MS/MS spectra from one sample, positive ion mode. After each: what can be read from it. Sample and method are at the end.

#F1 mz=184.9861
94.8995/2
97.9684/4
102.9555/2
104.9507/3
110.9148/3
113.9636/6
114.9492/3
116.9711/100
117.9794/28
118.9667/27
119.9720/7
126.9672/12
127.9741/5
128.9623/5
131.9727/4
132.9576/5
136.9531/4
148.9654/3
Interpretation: Likely inorganic or metal-containing ion. It comes off at 12.2 min.

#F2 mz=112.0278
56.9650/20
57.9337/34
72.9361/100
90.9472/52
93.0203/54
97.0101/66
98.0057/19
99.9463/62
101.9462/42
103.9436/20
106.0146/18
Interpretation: Likely inorganic or metal-containing ion. This scan alone may not settle the call. It comes off at 12.3 min.

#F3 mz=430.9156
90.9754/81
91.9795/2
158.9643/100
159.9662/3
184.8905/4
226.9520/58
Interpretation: Probably not a sample metabolite as such: salt cluster ion, C6H6O12Na7+. It comes off at 12.2 min.

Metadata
Source given for the study: food metagenome
Mass spectrometer: maXis
Study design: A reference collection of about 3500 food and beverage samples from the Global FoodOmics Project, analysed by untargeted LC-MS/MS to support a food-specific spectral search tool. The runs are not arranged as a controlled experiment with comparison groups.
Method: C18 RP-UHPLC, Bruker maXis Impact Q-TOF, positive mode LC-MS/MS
Material: food and beverage
Extract: ethanol
Title: Global Foodomics dataset 3500
MassIVE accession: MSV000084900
